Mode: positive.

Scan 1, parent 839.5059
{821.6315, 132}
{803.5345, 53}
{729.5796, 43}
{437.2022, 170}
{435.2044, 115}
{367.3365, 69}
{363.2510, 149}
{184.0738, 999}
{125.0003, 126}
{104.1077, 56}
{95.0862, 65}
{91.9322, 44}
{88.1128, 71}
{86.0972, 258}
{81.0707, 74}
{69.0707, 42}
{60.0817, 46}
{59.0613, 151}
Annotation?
Small ions: 104.1077 C5H14NO+, 95.0862 C7H11+, 88.1128 C5H14N+, 86.0972 C5H12N+, 81.0707 C6H9+, 59.0613 C2H7N2+. No formula scored well. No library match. tR 15.2 min.

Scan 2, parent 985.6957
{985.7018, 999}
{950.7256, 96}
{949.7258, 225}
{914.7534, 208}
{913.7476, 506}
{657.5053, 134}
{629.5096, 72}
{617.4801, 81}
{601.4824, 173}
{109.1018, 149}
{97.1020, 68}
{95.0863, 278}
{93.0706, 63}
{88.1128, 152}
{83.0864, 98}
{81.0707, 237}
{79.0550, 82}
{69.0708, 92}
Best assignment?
Precursor loses HCl to 949.7258. Small ions: 109.1018 C8H13+, 97.1020 C7H13+, 95.0863 C7H11+, 93.0706 C7H9+, 88.1128 C5H14N+, 83.0864 C6H11+, 81.0707 C6H9+, 79.0550 C6H7+, 69.0708 C5H9+. No formula scored well. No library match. tR 15.2 min.

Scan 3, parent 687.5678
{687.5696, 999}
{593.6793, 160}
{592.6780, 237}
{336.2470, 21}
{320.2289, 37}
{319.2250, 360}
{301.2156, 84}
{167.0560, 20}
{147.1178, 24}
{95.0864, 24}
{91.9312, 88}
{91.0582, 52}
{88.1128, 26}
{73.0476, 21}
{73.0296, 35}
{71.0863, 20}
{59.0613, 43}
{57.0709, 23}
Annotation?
Tentative composition C45H76NaO3+. A better scan would help confirm this. tR 15.1 min.

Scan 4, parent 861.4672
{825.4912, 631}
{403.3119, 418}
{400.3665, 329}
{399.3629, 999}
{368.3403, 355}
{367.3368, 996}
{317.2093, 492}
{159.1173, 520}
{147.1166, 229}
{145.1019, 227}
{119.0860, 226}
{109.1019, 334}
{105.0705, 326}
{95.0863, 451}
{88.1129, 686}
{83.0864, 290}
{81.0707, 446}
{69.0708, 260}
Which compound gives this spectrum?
Precursor loses HCl to 825.4912. Small ions: 159.1173 C12H15+, 145.1019 C11H13+, 119.0860 C9H11+, 109.1019 C8H13+, 105.0705 C8H9+, 95.0863 C7H11+, 88.1129 C5H14N+, 83.0864 C6H11+, 81.0707 C6H9+, 69.0708 C5H9+. No formula scored well. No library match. tR 15.2 min.

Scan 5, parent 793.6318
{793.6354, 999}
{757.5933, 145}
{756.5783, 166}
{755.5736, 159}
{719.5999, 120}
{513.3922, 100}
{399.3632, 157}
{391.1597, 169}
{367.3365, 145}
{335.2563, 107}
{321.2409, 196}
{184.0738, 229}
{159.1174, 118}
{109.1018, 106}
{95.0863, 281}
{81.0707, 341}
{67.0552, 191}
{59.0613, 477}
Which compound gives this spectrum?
Small ions: 159.1174 C12H15+, 109.1018 C8H13+, 95.0863 C7H11+, 81.0707 C6H9+, 67.0552 C5H7+, 59.0613 C2H7N2+. No formula scored well. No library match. tR 15.1 min.

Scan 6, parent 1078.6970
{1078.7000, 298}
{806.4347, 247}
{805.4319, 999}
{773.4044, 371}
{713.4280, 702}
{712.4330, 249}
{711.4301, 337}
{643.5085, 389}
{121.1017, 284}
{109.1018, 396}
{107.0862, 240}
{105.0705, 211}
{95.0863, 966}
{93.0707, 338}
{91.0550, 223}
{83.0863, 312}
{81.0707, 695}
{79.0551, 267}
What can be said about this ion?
Small ions: 121.1017 C9H13+, 109.1018 C8H13+, 107.0862 C8H11+, 105.0705 C8H9+, 95.0863 C7H11+, 93.0707 C7H9+, 91.0550 C7H7+, 83.0863 C6H11+, 81.0707 C6H9+, 79.0551 C6H7+. No formula scored well. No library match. tR 15.2 min.

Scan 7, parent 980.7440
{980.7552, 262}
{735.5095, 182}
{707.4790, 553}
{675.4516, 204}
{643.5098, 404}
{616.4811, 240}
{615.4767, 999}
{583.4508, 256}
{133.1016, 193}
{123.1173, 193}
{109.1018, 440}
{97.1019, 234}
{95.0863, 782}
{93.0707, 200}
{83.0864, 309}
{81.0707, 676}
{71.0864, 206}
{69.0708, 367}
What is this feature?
Small ions: 133.1016 C10H13+, 123.1173 C9H15+, 109.1018 C8H13+, 97.1019 C7H13+, 95.0863 C7H11+, 93.0707 C7H9+, 83.0864 C6H11+, 81.0707 C6H9+, 71.0864 C5H11+, 69.0708 C5H9+. No formula scored well. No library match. tR 15.2 min.

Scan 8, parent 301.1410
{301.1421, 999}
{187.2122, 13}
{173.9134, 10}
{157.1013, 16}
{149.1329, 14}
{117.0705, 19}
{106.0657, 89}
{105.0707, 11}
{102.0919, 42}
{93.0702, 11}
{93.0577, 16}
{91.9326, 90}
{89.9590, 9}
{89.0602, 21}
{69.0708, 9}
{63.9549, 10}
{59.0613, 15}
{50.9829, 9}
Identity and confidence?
Tentative composition C16H22NaO4+. A better scan would help confirm this. tR 15.2 min.

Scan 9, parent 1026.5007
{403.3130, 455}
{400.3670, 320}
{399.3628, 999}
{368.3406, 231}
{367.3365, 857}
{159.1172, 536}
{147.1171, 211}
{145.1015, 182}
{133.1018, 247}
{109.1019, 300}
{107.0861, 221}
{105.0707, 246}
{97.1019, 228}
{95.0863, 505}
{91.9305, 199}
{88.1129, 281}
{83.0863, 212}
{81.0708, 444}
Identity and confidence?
Small ions: 133.1018 C10H13+, 109.1019 C8H13+, 107.0861 C8H11+, 105.0707 C8H9+, 97.1019 C7H13+, 95.0863 C7H11+, 88.1129 C5H14N+, 83.0863 C6H11+, 81.0708 C6H9+. No formula scored well. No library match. tR 15.1 min.

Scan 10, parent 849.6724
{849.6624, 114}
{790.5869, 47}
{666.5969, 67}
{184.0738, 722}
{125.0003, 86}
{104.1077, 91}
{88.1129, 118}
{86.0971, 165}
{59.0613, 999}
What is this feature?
Small ions: 104.1077 C5H14NO+, 88.1129 C5H14N+, 86.0971 C5H12N+, 59.0613 C2H7N2+. No formula scored well. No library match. tR 15.2 min.

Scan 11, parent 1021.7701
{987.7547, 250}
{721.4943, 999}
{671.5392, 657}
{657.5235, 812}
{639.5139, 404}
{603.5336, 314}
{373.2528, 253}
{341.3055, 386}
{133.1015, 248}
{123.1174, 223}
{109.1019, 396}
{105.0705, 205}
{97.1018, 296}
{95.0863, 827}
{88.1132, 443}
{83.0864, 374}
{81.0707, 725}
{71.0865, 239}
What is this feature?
Small ions: 133.1015 C10H13+, 123.1174 C9H15+, 109.1019 C8H13+, 105.0705 C8H9+, 97.1018 C7H13+, 95.0863 C7H11+, 88.1132 C5H14N+, 83.0864 C6H11+, 81.0707 C6H9+, 71.0865 C5H11+. No formula scored well. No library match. tR 15.2 min.

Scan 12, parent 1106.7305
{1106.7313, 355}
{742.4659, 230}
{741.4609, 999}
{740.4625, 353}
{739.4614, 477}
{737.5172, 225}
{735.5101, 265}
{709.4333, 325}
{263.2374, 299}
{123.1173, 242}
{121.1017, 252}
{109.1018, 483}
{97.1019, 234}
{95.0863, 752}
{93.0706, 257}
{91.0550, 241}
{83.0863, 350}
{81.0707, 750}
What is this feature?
Small ions: 123.1173 C9H15+, 121.1017 C9H13+, 109.1018 C8H13+, 97.1019 C7H13+, 95.0863 C7H11+, 93.0706 C7H9+, 91.0550 C7H7+, 83.0863 C6H11+, 81.0707 C6H9+. No formula scored well. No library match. tR 15.2 min.

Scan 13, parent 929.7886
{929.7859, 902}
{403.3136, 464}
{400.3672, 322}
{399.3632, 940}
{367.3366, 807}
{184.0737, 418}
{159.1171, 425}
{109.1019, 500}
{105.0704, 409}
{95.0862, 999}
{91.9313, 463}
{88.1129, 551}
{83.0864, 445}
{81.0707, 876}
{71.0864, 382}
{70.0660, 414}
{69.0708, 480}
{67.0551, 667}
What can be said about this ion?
Small ions: 109.1019 C8H13+, 105.0704 C8H9+, 95.0862 C7H11+, 88.1129 C5H14N+, 83.0864 C6H11+, 81.0707 C6H9+, 71.0864 C5H11+, 70.0660 C4H8N+, 69.0708 C5H9+, 67.0551 C5H7+. No formula scored well. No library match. tR 15.2 min.

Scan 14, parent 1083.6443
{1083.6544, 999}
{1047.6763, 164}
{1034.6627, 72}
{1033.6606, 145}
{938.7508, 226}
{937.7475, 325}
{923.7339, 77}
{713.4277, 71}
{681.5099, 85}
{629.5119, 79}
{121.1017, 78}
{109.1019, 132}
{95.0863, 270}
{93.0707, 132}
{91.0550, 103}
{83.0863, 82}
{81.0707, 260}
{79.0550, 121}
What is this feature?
Precursor loses HCl to 1047.6763. Small ions: 121.1017 C9H13+, 109.1019 C8H13+, 95.0863 C7H11+, 93.0707 C7H9+, 91.0550 C7H7+, 83.0863 C6H11+, 81.0707 C6H9+, 79.0550 C6H7+. No formula scored well. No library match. tR 15.1 min.

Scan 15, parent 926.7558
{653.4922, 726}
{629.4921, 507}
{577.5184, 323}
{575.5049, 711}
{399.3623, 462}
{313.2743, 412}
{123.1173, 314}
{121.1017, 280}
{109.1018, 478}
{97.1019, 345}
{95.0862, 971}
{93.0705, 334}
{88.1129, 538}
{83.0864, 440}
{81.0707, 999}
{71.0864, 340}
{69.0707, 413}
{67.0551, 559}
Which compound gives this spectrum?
Tentative composition C61H100NO5+. This ion alone may not settle the call. (p = 0.53). tR 15.2 min.
Fragment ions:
653.4922 = C45H65O3+
629.4921 = C43H65O3+
577.5184 = C37H69O4+
575.5049 = C37H67O4+
399.3623 = C28H47O+
313.2743 = C19H37O3+
123.1173 = C9H15+
121.1017 = C9H13+
109.1018 = C8H13+
97.1019 = C7H13+
95.0862 = C7H11+
93.0705 = C7H9+
88.1129 = C5H14N+
83.0864 = C6H11+
81.0707 = C6H9+
71.0864 = C5H11+
69.0707 = C5H9+
67.0551 = C5H7+

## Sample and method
Organism or sample type: Homo sapiens
Acquired on: Q-Exactive
Preparation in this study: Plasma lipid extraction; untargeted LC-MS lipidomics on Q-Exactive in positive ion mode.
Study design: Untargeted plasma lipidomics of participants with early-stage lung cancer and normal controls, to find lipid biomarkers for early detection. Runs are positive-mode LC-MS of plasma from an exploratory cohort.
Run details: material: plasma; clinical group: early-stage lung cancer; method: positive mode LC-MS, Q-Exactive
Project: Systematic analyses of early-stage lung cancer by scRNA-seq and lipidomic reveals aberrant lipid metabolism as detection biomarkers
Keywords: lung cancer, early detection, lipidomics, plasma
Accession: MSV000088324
